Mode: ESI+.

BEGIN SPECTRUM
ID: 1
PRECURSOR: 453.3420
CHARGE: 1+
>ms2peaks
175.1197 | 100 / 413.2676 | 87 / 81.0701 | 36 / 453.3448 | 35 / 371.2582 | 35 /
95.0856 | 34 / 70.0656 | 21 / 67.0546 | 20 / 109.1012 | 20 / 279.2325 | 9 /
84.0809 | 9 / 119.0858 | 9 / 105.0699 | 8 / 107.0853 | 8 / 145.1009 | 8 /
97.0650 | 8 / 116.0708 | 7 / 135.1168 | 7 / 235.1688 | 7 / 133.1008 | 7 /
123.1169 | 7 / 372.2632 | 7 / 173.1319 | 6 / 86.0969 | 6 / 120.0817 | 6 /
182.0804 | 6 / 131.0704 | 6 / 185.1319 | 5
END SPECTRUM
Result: Small ions: 173.1319 C13H17+, 145.1009 C11H13+, 135.1168 C10H15+, 133.1008 C10H13+, 123.1169 C9H15+, 119.0858 C9H11+, 116.0708 C5H10NO2+, 109.1012 C8H13+, 107.0853 C8H11+, 105.0699 C8H9+, 97.0650 C6H9O+, 95.0856 C7H11+, 86.0969 C5H12N+, 84.0809 C5H10N+, 81.0701 C6H9+, 70.0656 C4H8N+, 67.0546 C5H7+. Possible markers: 70.0656 (proline immonium). No confident formula. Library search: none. Observed at 3.8 min.

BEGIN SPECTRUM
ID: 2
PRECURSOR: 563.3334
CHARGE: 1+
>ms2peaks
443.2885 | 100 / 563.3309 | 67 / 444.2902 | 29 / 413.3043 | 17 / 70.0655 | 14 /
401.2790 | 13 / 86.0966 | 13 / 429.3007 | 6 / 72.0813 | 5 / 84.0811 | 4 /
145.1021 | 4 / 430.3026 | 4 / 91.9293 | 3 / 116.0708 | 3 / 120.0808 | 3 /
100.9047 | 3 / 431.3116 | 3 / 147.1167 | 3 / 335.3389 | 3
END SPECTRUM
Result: Neutral losses: C6H10O5 to 401.2790. Small ions: 86.0966 C5H12N+, 72.0813 C4H10N+, 70.0655 C4H8N+. No confident formula. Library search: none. Observed at 3.8 min.

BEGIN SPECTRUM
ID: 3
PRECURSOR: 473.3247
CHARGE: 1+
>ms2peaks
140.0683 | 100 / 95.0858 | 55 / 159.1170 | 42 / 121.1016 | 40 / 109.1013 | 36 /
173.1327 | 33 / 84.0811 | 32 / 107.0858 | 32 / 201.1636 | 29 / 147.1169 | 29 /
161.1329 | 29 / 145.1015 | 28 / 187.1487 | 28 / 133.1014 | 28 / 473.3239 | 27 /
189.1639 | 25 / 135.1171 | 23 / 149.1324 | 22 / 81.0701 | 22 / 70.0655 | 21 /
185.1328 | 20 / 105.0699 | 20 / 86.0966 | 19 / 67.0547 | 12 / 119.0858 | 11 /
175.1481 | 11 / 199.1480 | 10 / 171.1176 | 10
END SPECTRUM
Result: Small ions: 173.1327 C13H17+, 171.1176 C13H15+, 161.1329 C12H17+, 159.1170 C12H15+, 149.1324 C11H17+, 147.1169 C11H15+, 145.1015 C11H13+, 135.1171 C10H15+, 133.1014 C10H13+, 121.1016 C9H13+, 119.0858 C9H11+, 109.1013 C8H13+, 107.0858 C8H11+, 105.0699 C8H9+, 95.0858 C7H11+, 86.0966 C5H12N+, 84.0811 C5H10N+, 81.0701 C6H9+, 70.0655 C4H8N+, 67.0547 C5H7+. Possible markers: 86.0966 (leucine or isoleucine immonium), 84.0811 (lysine or pipecolate immonium), 70.0655 (proline immonium). No confident formula. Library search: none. Observed at 3.8 min.

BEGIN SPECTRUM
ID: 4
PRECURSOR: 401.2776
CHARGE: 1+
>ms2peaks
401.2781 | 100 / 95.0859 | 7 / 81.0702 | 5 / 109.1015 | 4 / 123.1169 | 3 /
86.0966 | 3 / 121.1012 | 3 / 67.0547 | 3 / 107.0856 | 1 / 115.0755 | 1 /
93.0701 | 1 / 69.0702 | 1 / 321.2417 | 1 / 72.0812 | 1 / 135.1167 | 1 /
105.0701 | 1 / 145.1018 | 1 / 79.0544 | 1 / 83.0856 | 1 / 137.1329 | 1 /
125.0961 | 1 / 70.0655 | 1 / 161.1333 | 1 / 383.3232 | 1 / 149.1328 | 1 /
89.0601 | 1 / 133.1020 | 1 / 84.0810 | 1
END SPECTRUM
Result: Tentative composition C22H38N2NaO3+. This ion alone may not settle the call. Observed at 3.9 min.
Peaks: 401.2781 = precursor; 161.1333 = C12H17+; 149.1328 = C11H17+; 145.1018 = C11H13+; 137.1329 = C10H17+; 135.1167 = C10H15+; 133.1020 = C10H13+; 125.0961 = C8H13O+; 123.1169 = C9H15+; 121.1012 = C9H13+; 115.0755 = C6H11O2+; 109.1015 = C8H13+; 107.0856 = C8H11+; 105.0701 = C8H9+; 95.0859 = C7H11+; 93.0701 = C7H9+; 86.0966 = C5H12N+; 84.0810 = C5H10N+; 83.0856 = C6H11+; 81.0702 = C6H9+; 79.0544 = C6H7+; 72.0812 = C4H10N+; 70.0655 = C4H8N+; 69.0702 = C5H9+; 67.0547 = C5H7+

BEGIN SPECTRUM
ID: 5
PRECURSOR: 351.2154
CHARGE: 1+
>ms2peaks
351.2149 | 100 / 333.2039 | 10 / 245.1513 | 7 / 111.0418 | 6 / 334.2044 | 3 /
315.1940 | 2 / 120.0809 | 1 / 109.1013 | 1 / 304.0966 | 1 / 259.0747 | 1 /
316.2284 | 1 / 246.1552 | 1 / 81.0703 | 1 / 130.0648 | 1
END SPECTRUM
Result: Neutral losses: H2O to 333.2039, 2 H2O to 315.1940. Small ions: 109.1013 C8H13+, 81.0703 C6H9+. No confident formula. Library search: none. Observed at 3.9 min.

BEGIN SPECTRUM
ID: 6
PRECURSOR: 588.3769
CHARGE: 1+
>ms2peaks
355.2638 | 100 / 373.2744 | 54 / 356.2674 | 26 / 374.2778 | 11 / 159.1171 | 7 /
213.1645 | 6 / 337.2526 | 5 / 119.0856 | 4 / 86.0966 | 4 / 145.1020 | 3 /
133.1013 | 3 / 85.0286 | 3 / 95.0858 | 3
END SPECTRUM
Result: Tentative composition C30H54NO10+. A better scan would help confirm this. Much of the strong signal is not assigned to this ion. Observed at 3.9 min.

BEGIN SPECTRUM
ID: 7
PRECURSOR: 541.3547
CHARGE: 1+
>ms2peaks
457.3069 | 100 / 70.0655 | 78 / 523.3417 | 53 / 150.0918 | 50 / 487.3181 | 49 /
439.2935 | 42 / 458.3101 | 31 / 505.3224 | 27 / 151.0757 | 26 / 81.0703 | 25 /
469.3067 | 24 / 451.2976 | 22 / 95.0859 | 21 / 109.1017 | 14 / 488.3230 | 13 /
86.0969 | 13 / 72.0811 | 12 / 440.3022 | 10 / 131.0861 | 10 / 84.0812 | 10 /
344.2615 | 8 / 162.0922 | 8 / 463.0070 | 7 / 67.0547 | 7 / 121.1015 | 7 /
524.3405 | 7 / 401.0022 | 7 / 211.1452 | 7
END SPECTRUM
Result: Small ions: 150.0918 C9H12NO+, 131.0861 C10H11+, 121.1015 C9H13+, 109.1017 C8H13+, 95.0859 C7H11+, 86.0969 C5H12N+, 84.0812 C5H10N+, 81.0703 C6H9+, 72.0811 C4H10N+, 70.0655 C4H8N+, 67.0547 C5H7+. Possible markers: 70.0655 (proline immonium). No confident formula. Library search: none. Observed at 3.8 min.

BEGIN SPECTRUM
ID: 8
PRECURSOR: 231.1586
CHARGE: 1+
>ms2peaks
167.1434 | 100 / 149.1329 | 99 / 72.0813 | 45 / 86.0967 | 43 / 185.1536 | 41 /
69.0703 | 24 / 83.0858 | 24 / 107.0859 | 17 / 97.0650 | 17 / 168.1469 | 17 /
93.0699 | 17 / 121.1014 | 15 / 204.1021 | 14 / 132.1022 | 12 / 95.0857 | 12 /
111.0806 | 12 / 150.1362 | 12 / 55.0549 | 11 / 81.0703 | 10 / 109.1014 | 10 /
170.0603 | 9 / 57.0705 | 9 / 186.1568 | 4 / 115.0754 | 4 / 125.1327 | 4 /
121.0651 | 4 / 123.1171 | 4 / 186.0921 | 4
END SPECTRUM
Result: Neutral losses: CH2O2 to 185.1536, CH2O2 + H2O to 167.1434. Small ions: 167.1434 C11H19O+, 109.1014 C8H13+, 97.0650 C6H9O+, 95.0857 C7H11+, 86.0967 C5H12N+, 83.0858 C6H11+, 81.0703 C6H9+, 72.0813 C4H10N+, 69.0703 C5H9+, 57.0705 C4H9+, 55.0549 C4H7+. Possible markers: 86.0967 (leucine or isoleucine immonium). No confident formula. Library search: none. Observed at 3.8 min.

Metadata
Species: Mus musculus
Mass spectrometer: Q Exactive
Material: feces
Strain: C57BL/6N
Method: C18 UHPLC, Q Exactive, positive mode
Title: Mouse Sleep Disruption Study and Intervation
